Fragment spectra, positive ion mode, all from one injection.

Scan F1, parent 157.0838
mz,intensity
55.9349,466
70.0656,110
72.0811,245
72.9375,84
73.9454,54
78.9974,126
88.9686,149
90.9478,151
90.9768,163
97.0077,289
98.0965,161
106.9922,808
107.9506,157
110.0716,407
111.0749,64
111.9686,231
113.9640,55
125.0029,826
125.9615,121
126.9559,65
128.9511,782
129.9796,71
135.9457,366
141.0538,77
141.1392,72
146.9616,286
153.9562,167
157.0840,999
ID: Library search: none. Formula: undetermined. Low-mass fragments fit 110.0716 C5H8N3+. Commonly read as 110.0716 (histidine immonium), though other structures fit. It comes off at 0.7 min.

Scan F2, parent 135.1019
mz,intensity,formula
55.9349,209,
59.0497,73,C3H7O+
72.0813,68,
73.0651,999,C4H9O+ (piece *CCOCC)
89.0599,159,C4H9O2+
90.9479,115,
91.0214,62,
91.0543,250,
104.0091,58,
106.0653,236,
ID: Likely 2-(2-Ethoxyethoxy)ethanol, CCOCCOCCO (C6H14O3, [M+H]+). Class: Organooxygen compounds. It comes off at 0.8 min.
Ranked candidates for C6H14O3 [M+H]+: 2-(2-Ethoxyethoxy)ethanol, CCOCCOCCO: 0.80; none of these: 0.20

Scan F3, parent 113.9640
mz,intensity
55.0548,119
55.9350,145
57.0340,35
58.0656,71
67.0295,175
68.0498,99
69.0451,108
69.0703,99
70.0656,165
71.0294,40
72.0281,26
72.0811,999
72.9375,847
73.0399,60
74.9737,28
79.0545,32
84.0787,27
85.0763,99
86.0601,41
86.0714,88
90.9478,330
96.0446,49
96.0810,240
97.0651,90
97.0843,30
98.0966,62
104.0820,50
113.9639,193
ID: Probably not a sample metabolite as such: iron adduct ion, FeC2H4NO+. This scan alone may not settle the call. It comes off at 0.7 min.

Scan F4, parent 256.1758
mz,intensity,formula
52.0302,39,
57.0676,34,
58.0657,61,
89.0598,999,C4H9O2+ (piece *CCOCCO)
132.0703,37,
133.0864,604,C6H13O3+ (piece *CCOCCOCCO)
134.0896,49,
140.0685,62,
158.9281,71,
177.1121,66,C8H17O4+ (piece *CCOCCOCCOCCO)
189.0399,43,
216.9507,97,
232.9282,118,
239.1493,433,C10H23O6+
240.1528,102,
ID: Likely pentaethylene glycol, OCCOCCOCCOCCOCCO (C10H22O6, [M+NH4]+). Class: Organooxygen compounds. It comes off at 1.0 min.
Ranked candidates for C10H22O6 [M+NH4]+: pentaethylene glycol, OCCOCCOCCOCCOCCO: 0.88; none of these: 0.12

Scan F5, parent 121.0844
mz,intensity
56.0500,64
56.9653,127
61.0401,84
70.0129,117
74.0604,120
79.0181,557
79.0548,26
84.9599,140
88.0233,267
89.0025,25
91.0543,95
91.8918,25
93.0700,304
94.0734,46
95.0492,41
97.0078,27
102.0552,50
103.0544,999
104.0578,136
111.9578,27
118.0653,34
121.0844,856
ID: Composition C8H10N+; not identified further. The selected precursor is its M+1 isotope peak. It comes off at 0.6 min.

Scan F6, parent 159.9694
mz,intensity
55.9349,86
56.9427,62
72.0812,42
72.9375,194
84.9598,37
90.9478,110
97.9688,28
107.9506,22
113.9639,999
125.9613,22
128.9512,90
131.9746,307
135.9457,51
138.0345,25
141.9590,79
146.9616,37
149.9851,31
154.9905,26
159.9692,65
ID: Likely inorganic or metal-containing ion. It comes off at 0.7 min.

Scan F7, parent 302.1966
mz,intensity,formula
62.0605,61,C2H8NO+
81.0701,60,C6H9+
84.0011,40,
102.0915,999,C5H12NO+
103.0949,54,
123.1170,310,C9H15+
163.0343,54,
184.0480,41,
223.9869,48,
292.1879,50,
302.1965,626,C15H28NO5+ precursor
ID: Tentatively CC1(C)CC(OC(=O)CCC(=O)O)CC(C)(C)N1CCO (C15H27NO5, [M+H]+). It comes off at 0.8 min.
Ranked candidates for C15H27NO5 [M+H]+: CC1(C)CC(OC(=O)CCC(=O)O)CC(C)(C)N1CCO: 0.64; CC1(C)CC(O)CC(C)(C)N1CCOC(=O)CCC(=O)O: 0.05; CCON1C(C)(C)CC(OC(=O)CCC(=O)O)CC1(C)C: 0.04; CC(O)N1C(C)(C)CC(OC(=O)CCC(=O)O)CC1(C)C: 0.03; none of these: 0.24

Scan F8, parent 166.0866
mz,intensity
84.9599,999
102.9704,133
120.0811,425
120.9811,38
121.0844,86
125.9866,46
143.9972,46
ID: Composition C9H12NO2+; not identified further. This scan alone may not settle the call. Some main peaks are unassigned, so the spectrum may be mixed. It comes off at 0.6 min.

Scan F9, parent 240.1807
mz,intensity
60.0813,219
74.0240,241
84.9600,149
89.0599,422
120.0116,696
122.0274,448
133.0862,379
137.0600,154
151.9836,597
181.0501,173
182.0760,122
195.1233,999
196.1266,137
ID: Tentative composition C10H26NO5+. It comes off at 0.6 min.

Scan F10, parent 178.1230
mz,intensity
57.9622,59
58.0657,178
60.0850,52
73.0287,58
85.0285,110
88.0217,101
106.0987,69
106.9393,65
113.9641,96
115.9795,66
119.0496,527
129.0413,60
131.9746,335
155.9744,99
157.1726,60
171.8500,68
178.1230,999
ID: Likely formula C11H15NO ([M+H]+, ion C11H16NO+). It comes off at 0.9 min.

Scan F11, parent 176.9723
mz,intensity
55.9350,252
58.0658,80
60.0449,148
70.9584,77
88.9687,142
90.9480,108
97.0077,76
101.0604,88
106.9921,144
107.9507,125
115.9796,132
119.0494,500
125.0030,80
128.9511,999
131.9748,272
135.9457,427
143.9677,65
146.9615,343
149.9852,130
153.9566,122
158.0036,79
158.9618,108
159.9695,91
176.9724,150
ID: Likely inorganic or metal-containing ion. It comes off at 0.8 min.

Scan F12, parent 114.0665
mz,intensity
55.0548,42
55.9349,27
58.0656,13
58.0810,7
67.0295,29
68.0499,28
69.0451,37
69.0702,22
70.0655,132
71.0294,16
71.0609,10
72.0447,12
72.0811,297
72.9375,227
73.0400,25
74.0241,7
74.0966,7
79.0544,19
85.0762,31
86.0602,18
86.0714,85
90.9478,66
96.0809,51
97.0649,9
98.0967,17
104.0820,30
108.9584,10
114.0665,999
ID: Tentative composition C4H8N3O+. It comes off at 0.6 min.

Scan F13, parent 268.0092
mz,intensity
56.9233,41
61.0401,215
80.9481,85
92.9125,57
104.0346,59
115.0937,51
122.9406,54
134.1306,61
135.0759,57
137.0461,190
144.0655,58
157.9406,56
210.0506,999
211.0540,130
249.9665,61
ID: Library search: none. Formula: undetermined. It comes off at 0.5 min.

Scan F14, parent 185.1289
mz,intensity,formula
84.9599,169,
98.0602,63,C5H8NO+
100.0758,69,C5H10NO+
102.9704,22,
114.9565,28,
116.9721,22,
117.9800,41,
125.1076,282,C7H13N2+
126.0916,999,C7H12NO+
127.0949,68,
128.9511,20,
143.1182,136,C7H15N2O+
143.9972,30,
162.0074,22,
185.1289,211,C9H17N2O2+ precursor
ID: Tentatively N-[3-(2-oxopyrrolidin-1-yl)propyl]acetamide, CC(=O)NCCCN1CCCC1=O (C9H16N2O2, [M+H]+). It comes off at 0.7 min.
Ranked candidates for C9H16N2O2 [M+H]+: N-[3-(2-oxopyrrolidin-1-yl)propyl]acetamide, CC(=O)NCCCN1CCCC1=O: 0.51; none of these: 0.49

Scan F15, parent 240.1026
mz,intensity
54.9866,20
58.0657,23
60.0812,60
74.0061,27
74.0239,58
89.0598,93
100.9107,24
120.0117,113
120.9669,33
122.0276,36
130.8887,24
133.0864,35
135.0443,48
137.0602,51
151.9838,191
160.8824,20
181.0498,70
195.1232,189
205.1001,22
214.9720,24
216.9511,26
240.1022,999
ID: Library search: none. Formula: undetermined. Low-mass fragments fit 133.0864 C6H13O3+, 89.0598 C4H9O2+, 74.0239 C2H4NO2+, 60.0812 C3H10N+, 58.0657 C3H8N+. Commonly read as 133.0864 (polyethylene glycol unit), 89.0598 (polyethylene glycol unit), though other structures fit. It comes off at 0.5 min.

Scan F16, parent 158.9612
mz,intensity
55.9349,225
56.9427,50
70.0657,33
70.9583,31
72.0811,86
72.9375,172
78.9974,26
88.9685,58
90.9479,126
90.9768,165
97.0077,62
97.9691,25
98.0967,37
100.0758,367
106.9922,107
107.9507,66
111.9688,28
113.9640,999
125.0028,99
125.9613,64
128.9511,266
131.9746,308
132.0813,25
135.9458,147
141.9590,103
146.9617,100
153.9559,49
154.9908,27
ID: Likely inorganic or metal-containing ion. It comes off at 0.6 min.

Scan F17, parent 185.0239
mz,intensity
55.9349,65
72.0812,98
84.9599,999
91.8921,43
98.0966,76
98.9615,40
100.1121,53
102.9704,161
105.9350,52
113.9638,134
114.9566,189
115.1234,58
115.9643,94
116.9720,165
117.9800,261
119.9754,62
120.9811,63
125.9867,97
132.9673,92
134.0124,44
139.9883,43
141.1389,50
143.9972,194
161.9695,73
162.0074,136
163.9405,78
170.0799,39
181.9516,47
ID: Likely inorganic or metal-containing ion. It comes off at 0.7 min.

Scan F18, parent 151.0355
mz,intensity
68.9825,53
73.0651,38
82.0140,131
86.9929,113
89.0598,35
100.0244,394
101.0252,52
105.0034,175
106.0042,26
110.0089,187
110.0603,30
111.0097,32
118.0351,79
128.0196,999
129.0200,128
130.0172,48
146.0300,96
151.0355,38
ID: Probably not a sample metabolite as such: magnesium adduct ion, MgC5H7N2O2+. It comes off at 0.9 min.

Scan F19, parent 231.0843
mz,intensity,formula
60.0812,68,
85.0286,999,C4H5O2+
132.8838,45,
163.8115,48,
173.0814,214,C8H13O4+
208.9552,63,
231.0841,940,C8H16NaO6+ precursor
ID: Likely formula C8H16O6 ([M+Na]+, ion C8H16NaO6+). This scan alone may not settle the call. It comes off at 0.6 min.
Ranked candidates for C8H16O6 [M+Na]+: Eleutheroside C, CCOC1OC(CO)C(O)C(O)C1O: 0.12; 2-(2-hydroxyethoxy)-6-methyloxane-3,4,5-triol, CC1OC(OCCO)C(O)C(O)C1O: 0.03; none of these: 0.85

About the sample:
Sample origin: Homo sapiens
Mass spectrometer: Q Exactive
Material: serum
Title: U19 T1000 Serum Untargeted Metabolomics
